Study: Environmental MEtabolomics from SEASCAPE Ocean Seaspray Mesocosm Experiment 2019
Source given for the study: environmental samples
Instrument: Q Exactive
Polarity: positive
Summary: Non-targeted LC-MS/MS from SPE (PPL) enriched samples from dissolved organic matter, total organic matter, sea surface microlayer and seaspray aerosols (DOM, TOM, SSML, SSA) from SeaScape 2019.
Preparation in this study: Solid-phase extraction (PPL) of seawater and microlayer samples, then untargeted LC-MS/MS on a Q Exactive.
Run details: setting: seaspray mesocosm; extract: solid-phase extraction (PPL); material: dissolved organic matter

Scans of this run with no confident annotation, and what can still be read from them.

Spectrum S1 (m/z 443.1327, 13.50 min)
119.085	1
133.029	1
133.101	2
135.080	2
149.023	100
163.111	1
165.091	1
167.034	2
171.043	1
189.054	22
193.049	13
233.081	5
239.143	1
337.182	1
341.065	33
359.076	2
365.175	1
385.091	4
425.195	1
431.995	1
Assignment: Ion formula probably C23H23O9+. (p = 0.90).
Assigned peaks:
- 385.091 = C20H17O8+
- 341.065 = C18H13O7+
- 233.081 = C13H13O4+
- 193.049 = C10H9O4+
- 189.054 = C11H9O3+
- 149.023 = C8H5O3+

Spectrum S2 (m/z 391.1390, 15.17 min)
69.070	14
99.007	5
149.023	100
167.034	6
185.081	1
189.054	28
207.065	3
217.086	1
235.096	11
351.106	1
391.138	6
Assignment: C20H23O8+; most likely C20H22O8 as [M+H]+. No structure assigned. (p = 0.74).
Assigned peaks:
- 391.138 = precursor
- 235.096 = C13H15O4+
- 189.054 = C11H9O3+
- 167.034 = C8H7O4+
- 149.023 = C8H5O3+
- 99.007 = C4H3O3+
- 69.070 = C5H9+

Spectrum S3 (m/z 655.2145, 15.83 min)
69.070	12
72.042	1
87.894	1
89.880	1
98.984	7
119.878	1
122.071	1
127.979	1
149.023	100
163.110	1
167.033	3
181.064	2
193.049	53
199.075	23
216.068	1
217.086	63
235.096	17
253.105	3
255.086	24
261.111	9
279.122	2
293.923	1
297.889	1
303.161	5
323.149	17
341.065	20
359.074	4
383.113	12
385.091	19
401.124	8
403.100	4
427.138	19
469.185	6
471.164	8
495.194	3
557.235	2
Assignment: Candidate ion formulas, none certain: C35H36NaO11+ (score 0.31, explains 94%). Low-mass fragments fit 69.070 C5H9+.

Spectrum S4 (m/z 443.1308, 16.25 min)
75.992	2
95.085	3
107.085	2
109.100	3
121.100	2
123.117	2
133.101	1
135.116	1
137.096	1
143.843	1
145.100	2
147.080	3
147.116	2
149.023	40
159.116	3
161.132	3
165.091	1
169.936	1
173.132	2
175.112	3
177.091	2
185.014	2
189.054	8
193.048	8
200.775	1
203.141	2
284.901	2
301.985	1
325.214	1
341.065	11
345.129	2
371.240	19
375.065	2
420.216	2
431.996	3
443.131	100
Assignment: Low-mass fragments fit 173.132 C13H17+, 161.132 C12H17+, 159.116 C12H15+, 147.080 C10H11O+, 107.085 C8H11+, 95.085 C7H11+.

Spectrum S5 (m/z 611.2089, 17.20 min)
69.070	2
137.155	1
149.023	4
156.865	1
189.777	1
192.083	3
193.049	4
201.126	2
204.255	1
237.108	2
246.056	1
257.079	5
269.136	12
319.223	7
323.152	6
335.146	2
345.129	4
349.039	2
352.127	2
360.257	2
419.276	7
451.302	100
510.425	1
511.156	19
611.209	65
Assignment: Ion formula probably C30H36NaO12+. A better scan would help confirm this.

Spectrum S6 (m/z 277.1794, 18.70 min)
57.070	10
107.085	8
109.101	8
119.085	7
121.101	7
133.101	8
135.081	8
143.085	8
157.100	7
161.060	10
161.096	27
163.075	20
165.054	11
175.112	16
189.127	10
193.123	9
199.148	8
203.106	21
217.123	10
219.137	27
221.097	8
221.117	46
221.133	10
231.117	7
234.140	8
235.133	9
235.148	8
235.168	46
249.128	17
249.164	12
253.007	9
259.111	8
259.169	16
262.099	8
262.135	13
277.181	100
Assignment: Ion formula C17H25O3+; adduct and structure open. A better scan would help confirm this. (p = 0.96).
Assigned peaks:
- 277.181 = precursor
- 259.169 = C17H23O2+
- 235.168 = C15H23O2+
- 235.133 = C14H19O3+
- 221.117 = C13H17O3+
- 219.137 = C14H19O2+
- 203.106 = C13H15O2+
- 199.148 = C15H19+
- 193.123 = C12H17O2+
- 189.127 = C13H17O+
- 175.112 = C12H15O+
- 165.054 = C9H9O3+
- 163.075 = C10H11O2+
- 161.096 = C11H13O+
- 161.060 = C10H9O2+
- 157.100 = C12H13+
- 143.085 = C11H11+
- 135.081 = C9H11O+
- 133.101 = C10H13+
- 121.101 = C9H13+
- 119.085 = C9H11+
- 109.101 = C8H13+
- 107.085 = C8H11+
- 57.070 = C4H9+

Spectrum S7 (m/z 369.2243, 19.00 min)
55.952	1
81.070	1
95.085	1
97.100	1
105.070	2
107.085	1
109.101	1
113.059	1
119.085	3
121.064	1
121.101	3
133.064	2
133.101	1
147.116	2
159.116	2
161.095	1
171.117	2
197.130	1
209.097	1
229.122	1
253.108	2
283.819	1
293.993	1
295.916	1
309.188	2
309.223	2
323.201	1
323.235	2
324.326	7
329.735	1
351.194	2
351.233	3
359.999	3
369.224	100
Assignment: Ion formula probably C18H34NaO6+. This spectrum alone may not be enough to confirm it.

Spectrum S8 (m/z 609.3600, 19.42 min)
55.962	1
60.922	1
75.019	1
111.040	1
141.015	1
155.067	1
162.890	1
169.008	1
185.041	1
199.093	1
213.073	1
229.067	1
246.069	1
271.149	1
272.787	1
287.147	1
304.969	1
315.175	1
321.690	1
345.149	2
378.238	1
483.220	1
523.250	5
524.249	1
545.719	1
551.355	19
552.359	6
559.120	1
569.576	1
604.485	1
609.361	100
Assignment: C31H54NaO10+; most likely C31H54O10 as [M+Na]+. No structure assigned. A better scan would help confirm this. (p = 0.84).
Assigned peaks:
- 609.361 = precursor
- 551.355 = C29H52NaO8+
- 523.250 = C25H40NaO10+
- 483.220 = C22H36NaO10+
- 141.015 = C4H6NaO4+
Possible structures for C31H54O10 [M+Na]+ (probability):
- CCCCCCCCc1ccc(OCCOCCOCCOCCOCCOCCOCCOCC(=O)OC)cc1, p=13%
- COC(=O)COCCOCCOCCOCCOCCOCCOCCOc1ccc(C(C)(C)CC(C)(C)C)cc1 (in silico), p=6%
- none of these, p=81%
